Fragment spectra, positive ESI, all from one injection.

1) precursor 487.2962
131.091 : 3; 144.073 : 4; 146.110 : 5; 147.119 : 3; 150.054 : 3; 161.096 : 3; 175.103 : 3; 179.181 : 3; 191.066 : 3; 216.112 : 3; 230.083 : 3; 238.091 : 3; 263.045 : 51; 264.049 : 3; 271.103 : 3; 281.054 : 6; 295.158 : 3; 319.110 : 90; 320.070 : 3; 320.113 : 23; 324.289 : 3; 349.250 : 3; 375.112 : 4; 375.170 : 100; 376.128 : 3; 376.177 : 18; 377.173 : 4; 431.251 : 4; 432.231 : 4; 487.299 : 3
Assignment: The ion is C29H44O4P+. A better scan would help confirm this. tR 6.8 min.

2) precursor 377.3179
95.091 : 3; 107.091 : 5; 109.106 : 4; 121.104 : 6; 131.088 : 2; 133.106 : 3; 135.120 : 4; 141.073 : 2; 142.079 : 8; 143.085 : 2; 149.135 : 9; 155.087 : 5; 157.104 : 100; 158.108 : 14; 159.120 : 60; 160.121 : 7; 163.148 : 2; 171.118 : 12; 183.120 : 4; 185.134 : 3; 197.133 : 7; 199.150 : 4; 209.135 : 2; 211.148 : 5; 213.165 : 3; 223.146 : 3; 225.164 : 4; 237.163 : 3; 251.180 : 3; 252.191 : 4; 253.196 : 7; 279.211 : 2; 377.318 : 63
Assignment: Ion formula probably C23H46KO+. Another ion of the same compound would help confirm this. Much of the strong signal is not assigned to this ion. tR 7.2 min.

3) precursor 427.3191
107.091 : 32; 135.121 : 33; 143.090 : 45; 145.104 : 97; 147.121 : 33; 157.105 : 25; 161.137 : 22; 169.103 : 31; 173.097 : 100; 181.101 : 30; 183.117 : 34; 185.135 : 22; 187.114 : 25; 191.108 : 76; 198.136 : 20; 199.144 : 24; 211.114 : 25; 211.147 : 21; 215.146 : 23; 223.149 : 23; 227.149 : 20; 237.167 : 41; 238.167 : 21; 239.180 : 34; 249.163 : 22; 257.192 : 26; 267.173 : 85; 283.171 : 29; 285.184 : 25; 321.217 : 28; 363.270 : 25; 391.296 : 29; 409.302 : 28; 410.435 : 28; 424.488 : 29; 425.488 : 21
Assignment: Ion formula probably C28H43O3+. A better scan would help confirm this. tR 7.1 min.

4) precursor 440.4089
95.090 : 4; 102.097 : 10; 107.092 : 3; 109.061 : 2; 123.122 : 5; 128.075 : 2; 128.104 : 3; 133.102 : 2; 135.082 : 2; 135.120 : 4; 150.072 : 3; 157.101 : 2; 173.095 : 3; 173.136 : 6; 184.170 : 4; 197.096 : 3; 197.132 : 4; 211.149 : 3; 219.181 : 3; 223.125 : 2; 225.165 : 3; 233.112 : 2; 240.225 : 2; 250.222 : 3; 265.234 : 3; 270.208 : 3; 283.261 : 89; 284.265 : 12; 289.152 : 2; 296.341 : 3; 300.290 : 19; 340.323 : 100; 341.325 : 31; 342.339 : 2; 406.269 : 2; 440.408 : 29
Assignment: Ion formula probably C27H54NO3+. A better scan would help confirm this. tR 6.7 min.

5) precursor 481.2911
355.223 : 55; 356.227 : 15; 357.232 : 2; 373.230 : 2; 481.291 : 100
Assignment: Ion formula probably C28H42NaO5+. A better scan would help confirm this. tR 7.3 min.

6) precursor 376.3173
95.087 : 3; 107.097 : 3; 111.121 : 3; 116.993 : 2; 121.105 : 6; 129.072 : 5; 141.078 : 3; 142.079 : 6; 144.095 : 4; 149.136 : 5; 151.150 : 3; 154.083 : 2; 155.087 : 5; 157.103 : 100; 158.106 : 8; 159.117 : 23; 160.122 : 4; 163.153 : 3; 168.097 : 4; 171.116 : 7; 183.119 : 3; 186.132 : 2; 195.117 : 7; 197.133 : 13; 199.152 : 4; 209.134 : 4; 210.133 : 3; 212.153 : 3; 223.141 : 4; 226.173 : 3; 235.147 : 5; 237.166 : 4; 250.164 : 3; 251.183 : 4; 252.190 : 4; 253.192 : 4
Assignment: Low-mass fragments fit 159.117 C12H15+, 157.103 C12H13+, 155.087 C12H11+. Formula candidates: C24H42NO2+ (score 0.25, explains 46%). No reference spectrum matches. tR 6.9 min.

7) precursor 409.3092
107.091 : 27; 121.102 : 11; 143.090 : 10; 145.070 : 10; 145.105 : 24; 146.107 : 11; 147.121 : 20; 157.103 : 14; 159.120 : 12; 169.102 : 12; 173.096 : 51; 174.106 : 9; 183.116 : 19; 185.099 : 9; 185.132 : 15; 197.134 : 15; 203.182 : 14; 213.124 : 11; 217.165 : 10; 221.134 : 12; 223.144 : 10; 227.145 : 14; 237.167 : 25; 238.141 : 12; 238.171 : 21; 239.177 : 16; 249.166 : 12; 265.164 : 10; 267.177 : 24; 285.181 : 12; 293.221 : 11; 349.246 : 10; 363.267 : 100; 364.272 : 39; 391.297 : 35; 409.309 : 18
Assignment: Ion formula probably C28H41O2+. A better scan would help confirm this. tR 7.1 min.

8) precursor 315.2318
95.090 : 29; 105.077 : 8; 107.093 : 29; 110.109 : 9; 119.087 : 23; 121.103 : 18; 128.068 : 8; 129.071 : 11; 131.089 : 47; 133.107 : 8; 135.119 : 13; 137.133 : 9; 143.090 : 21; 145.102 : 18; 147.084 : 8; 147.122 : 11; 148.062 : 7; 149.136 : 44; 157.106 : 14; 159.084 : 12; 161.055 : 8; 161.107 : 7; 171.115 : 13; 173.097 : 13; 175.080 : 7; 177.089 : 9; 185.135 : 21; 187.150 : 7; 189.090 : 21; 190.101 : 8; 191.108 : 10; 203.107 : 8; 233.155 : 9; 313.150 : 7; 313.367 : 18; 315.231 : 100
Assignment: Ion formula probably C21H31O2+. Much of the strong signal is not assigned to this ion. tR 7.3 min.

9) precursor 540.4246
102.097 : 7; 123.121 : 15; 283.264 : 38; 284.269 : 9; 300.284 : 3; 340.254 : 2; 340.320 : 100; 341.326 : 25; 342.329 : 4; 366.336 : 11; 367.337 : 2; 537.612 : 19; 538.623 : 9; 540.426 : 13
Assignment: The ion is C31H58NO6+. A better scan would help confirm this. tR 6.8 min.

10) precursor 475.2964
251.047 : 100 = C12H12O4P+; 252.049 : 9; 269.053 : 3; 307.109 : 77; 308.112 : 15; 363.171 : 55 = C20H28O4P+; 364.174 : 9; 419.230 : 3
Assignment: Tentatively bis(2,4-ditert-butylphenyl) hydrogen phosphate, CC(C)(C)c1ccc(OP(=O)(O)Oc2ccc(C(C)(C)C)cc2C(C)(C)C)c(C(C)(C)C)c1 (C28H43O4P, [M+H]+). Likely class: Organic phosphoric acids and derivatives. A better scan would help confirm this. tR 7.1 min.
Ranked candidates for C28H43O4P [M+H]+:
- bis(2,4-ditert-butylphenyl) hydrogen phosphate, CC(C)(C)c1ccc(OP(=O)(O)Oc2ccc(C(C)(C)C)cc2C(C)(C)C)c(C(C)(C)C)c1: 0.54
- something else: 0.46

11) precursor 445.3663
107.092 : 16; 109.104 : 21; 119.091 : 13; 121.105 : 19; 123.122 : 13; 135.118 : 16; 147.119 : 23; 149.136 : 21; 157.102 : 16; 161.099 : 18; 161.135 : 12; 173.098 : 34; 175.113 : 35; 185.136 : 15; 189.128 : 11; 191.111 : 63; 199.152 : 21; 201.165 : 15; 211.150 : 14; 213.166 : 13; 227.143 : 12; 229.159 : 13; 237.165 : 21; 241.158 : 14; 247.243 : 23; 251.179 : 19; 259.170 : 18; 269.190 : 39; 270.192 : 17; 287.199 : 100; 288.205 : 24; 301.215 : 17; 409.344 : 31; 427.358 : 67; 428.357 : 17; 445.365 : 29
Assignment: Mass differences fit H2O to 427.358. Low-mass fragments fit 157.102 C12H13+, 135.118 C10H15+. No confident formula. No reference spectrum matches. tR 6.6 min.

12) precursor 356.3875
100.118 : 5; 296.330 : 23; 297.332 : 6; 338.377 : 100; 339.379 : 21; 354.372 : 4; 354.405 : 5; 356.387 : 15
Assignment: The ion is C23H50NO+. A better scan would help confirm this. tR 7.1 min.

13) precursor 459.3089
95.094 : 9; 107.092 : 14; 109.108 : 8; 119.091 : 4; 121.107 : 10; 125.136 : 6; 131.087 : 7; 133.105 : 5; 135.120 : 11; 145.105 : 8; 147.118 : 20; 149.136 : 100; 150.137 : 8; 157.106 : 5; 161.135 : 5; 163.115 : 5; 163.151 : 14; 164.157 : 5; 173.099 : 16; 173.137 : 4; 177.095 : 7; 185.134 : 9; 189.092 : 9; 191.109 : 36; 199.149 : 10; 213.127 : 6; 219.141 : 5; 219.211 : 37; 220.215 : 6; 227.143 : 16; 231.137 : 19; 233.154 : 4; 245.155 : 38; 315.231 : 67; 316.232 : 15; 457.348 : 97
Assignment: Low-mass fragments fit 147.118 C11H15+, 131.087 C10H11+. No confident formula. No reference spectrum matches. tR 7.3 min.

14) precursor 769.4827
169.135 : 16 = C9H17N2O+; 170.138 : 3; 184.077 : 3; 197.130 : 38 = C10H17N2O2+; 198.132 : 4; 199.146 : 9 = C10H19N2O2+; 228.171 : 4; 229.156 : 6 = C11H21N2O3+; 240.100 : 3; 243.131 : 2; 246.182 : 5 = C11H24N3O3+; 258.107 : 8 = C5H16N5O7+; 282.180 : 100; 283.184 : 12; 298.212 : 2; 340.189 : 3; 357.216 : 5; 358.198 : 2; 365.220 : 3; 367.269 : 10; 368.271 : 2; 371.195 : 2; 375.222 : 2; 393.208 : 5; 395.265 : 26; 396.268 : 6; 411.224 : 4; 412.228 : 3; 456.245 : 3; 467.310 : 8; 468.312 : 3; 524.306 : 16 = C20H42N7O9+; 525.307 : 4; 652.364 : 7 = C31H50N5O10+; 751.471 : 4; 769.478 : 30 = precursor
Assignment: Ion formula probably C36H65N8O10+. tR 6.7 min.

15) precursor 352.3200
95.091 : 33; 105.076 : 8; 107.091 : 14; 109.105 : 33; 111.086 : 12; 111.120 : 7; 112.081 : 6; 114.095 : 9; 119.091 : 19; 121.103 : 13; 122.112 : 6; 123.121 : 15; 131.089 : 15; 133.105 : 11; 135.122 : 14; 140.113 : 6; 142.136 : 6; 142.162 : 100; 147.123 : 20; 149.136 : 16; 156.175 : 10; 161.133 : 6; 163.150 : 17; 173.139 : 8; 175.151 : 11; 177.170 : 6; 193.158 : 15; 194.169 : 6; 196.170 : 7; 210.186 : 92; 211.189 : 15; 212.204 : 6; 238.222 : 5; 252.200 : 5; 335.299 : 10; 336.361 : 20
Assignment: Ion formula probably C22H42NO2+. A better scan would help confirm this. Much of the strong signal is not assigned to this ion. tR 7.0 min.

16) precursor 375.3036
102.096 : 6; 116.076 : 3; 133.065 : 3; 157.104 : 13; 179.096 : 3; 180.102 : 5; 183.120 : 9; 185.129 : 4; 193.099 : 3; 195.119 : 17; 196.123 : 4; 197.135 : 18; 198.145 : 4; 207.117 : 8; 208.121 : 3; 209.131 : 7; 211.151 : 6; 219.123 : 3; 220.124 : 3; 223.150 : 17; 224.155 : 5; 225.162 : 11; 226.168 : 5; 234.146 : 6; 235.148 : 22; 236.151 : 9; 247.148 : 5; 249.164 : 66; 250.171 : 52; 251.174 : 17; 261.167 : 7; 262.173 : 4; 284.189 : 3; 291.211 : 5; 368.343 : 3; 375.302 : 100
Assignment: Formula candidates: C20H43N2O2S+ (score 0.14, explains 63%). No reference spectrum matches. tR 7.4 min.

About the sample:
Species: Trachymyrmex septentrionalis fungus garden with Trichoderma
Mass spectrometer: impact
Sample: material: fungus garden; extract: dichloromethane-methanol 2:1; treatment: Trichoderma sp. JKS1879
Project: Trachymyrmex septentrionalis fungus garden colonized with Trichoderma sp JKS1879 JKS1921 and JKS1884
